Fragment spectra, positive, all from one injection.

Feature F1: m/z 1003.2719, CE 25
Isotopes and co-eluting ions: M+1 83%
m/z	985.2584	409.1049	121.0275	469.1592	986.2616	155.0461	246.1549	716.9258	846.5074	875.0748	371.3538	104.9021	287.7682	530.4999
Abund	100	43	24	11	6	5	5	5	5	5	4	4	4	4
Losses from the precursor: H2O to 985.2584. Retention time: 30.3 min.

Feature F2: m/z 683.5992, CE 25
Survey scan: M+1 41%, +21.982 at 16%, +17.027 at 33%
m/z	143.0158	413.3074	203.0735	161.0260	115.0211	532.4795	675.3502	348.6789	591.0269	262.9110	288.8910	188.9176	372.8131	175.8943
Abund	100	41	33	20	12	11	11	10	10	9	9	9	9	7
Tentatively octadecyl 3-(3-octadecoxy-3-oxopropyl)sulfanylpropanoate, CCCCCCCCCCCCCCCCCCOC(=O)CCSCCC(=O)OCCCCCCCCCCCCCCCCCC or a related isomer (C42H82O4S, [M+H]+). Retention time: 30.7 min.
Possible structures for C42H82O4S [M+H]+ (probability): 57% octadecyl 3-(3-octadecoxy-3-oxopropyl)sulfanylpropanoate, CCCCCCCCCCCCCCCCCCOC(=O)CCSCCC(=O)OCCCCCCCCCCCCCCCCCC | 43% none of these
Peak formulas, by exact mass: 413.3074 C24H45O3S+ | 203.0735 C9H15O3S+ | 161.0260 C6H9O3S+ | 143.0158 C6H7O2S+ | 115.0211 C5H7OS+

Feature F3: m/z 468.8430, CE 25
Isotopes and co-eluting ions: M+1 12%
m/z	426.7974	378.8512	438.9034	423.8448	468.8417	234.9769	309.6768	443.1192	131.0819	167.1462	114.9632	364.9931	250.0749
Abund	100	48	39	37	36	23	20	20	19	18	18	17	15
Reads as inorganic or metal-containing ion. Retention time: 31.7 min.

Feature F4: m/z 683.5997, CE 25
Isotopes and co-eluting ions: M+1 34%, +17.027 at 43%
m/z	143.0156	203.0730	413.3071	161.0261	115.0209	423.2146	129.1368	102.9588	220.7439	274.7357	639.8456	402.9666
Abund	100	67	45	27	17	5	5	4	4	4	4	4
Tentatively octadecyl 3-(3-octadecoxy-3-oxopropyl)sulfanylpropanoate, CCCCCCCCCCCCCCCCCCOC(=O)CCSCCC(=O)OCCCCCCCCCCCCCCCCCC or a related isomer (C42H82O4S, [M+H]+). Retention time: 30.4 min.
Possible structures for C42H82O4S [M+H]+ (probability): 59% octadecyl 3-(3-octadecoxy-3-oxopropyl)sulfanylpropanoate, CCCCCCCCCCCCCCCCCCOC(=O)CCSCCC(=O)OCCCCCCCCCCCCCCCCCC | 41% none of these
Peak formulas, by exact mass: 413.3071 C24H45O3S+ | 203.0730 C9H15O3S+ | 161.0261 C6H9O3S+ | 143.0156 C6H7O2S+ | 115.0209 C5H7OS+

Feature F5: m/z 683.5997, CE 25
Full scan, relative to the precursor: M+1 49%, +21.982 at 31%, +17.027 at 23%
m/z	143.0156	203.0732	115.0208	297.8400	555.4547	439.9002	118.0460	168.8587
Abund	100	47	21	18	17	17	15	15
Tentatively octadecyl 3-(3-octadecoxy-3-oxopropyl)sulfanylpropanoate, CCCCCCCCCCCCCCCCCCOC(=O)CCSCCC(=O)OCCCCCCCCCCCCCCCCCC or a related isomer (C42H82O4S, [M+H]+). Retention time: 30.8 min.
Possible structures for C42H82O4S [M+H]+ (probability): 65% octadecyl 3-(3-octadecoxy-3-oxopropyl)sulfanylpropanoate, CCCCCCCCCCCCCCCCCCOC(=O)CCSCCC(=O)OCCCCCCCCCCCCCCCCCC | 35% none of these
Peak formulas, by exact mass: 203.0732 C9H15O3S+ | 143.0156 C6H7O2S+ | 115.0208 C5H7OS+

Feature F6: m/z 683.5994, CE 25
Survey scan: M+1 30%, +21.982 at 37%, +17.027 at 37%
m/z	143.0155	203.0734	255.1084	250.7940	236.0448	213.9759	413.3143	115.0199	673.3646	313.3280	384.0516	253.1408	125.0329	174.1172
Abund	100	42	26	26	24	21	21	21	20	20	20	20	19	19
Tentatively octadecyl 3-(3-octadecoxy-3-oxopropyl)sulfanylpropanoate, CCCCCCCCCCCCCCCCCCOC(=O)CCSCCC(=O)OCCCCCCCCCCCCCCCCCC or a related isomer (C42H82O4S, [M+H]+). Some main peaks are unassigned, so the spectrum may be mixed. Retention time: 30.9 min.

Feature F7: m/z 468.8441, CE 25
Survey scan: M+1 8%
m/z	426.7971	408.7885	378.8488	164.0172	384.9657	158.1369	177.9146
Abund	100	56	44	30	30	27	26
Reads as inorganic or metal-containing ion. Retention time: 31.1 min.

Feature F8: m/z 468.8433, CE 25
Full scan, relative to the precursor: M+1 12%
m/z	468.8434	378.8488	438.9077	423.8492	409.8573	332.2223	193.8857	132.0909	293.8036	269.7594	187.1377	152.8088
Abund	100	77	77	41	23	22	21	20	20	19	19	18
Reads as inorganic or metal-containing ion. Retention time: 31.4 min.

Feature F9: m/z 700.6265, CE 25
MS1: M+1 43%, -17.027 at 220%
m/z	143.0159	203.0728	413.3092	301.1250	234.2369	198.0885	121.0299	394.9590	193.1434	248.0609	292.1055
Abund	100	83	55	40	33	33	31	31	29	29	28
Best ion formula, uncertain: C42H86NO4S+. Another ion of the same compound would help confirm this. Retention time: 30.5 min.

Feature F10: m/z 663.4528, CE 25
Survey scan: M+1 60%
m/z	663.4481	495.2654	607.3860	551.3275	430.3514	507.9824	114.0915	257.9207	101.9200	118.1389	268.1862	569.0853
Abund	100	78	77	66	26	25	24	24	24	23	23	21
Composition C42H64O4P+; not identified further. Retention time: 31.3 min.

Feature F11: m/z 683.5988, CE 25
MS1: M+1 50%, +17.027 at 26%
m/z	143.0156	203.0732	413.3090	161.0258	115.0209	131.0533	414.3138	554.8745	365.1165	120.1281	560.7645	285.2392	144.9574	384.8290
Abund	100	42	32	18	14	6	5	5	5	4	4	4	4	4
Tentatively octadecyl 3-(3-octadecoxy-3-oxopropyl)sulfanylpropanoate, CCCCCCCCCCCCCCCCCCOC(=O)CCSCCC(=O)OCCCCCCCCCCCCCCCCCC or a related isomer (C42H82O4S, [M+H]+). Retention time: 30.5 min.
Possible structures for C42H82O4S [M+H]+ (probability): 58% octadecyl 3-(3-octadecoxy-3-oxopropyl)sulfanylpropanoate, CCCCCCCCCCCCCCCCCCOC(=O)CCSCCC(=O)OCCCCCCCCCCCCCCCCCC | 42% none of these
Peak formulas, by exact mass: 203.0732 C9H15O3S+ | 161.0258 C6H9O3S+ | 143.0156 C6H7O2S+ | 115.0209 C5H7OS+

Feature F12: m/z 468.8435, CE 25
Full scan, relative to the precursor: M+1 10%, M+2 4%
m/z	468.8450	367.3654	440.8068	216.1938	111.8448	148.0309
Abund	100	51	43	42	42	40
Reads as inorganic or metal-containing ion. This scan alone may not settle the call. Retention time: 31.5 min.

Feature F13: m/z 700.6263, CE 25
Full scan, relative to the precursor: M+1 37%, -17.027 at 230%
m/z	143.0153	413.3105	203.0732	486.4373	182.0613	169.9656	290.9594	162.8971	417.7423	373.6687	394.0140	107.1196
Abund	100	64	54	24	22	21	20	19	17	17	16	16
Best ion formula, uncertain: C42H86NO4S+. Another ion of the same compound would help confirm this. Retention time: 30.4 min.

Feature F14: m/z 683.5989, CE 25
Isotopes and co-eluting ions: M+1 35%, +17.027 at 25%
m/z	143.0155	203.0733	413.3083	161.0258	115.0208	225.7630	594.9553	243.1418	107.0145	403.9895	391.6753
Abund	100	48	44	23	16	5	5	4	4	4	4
Tentatively octadecyl 3-(3-octadecoxy-3-oxopropyl)sulfanylpropanoate, CCCCCCCCCCCCCCCCCCOC(=O)CCSCCC(=O)OCCCCCCCCCCCCCCCCCC or a related isomer (C42H82O4S, [M+H]+). Retention time: 30.3 min.
Possible structures for C42H82O4S [M+H]+ (probability): 60% octadecyl 3-(3-octadecoxy-3-oxopropyl)sulfanylpropanoate, CCCCCCCCCCCCCCCCCCOC(=O)CCSCCC(=O)OCCCCCCCCCCCCCCCCCC | 40% none of these
Peak formulas, by exact mass: 203.0733 C9H15O3S+ | 161.0258 C6H9O3S+ | 143.0155 C6H7O2S+ | 115.0208 C5H7OS+

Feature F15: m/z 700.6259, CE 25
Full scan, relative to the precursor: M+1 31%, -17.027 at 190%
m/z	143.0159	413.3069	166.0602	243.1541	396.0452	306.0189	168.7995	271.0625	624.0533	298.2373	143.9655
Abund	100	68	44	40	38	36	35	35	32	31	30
Best ion formula, uncertain: C42H86NO4S+. Another ion of the same compound would help confirm this. Some main peaks are unassigned, so the spectrum may be mixed. Retention time: 30.6 min.

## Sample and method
Sample origin: Hevea confusa
MS platform: Thermo LTQ XL
Method: positive mode, reversed phase C18
Material: latex
Run details: species: H. confusa; sample source: Latex; chromatography: Reversed phase; CERI L-column3 C18 Metal-Free column (100 x 2mm, 2µm)
Data set: Comprehensive lipidomic analysis of six Hevea species and varieties related to latex biosynthesis
Accession: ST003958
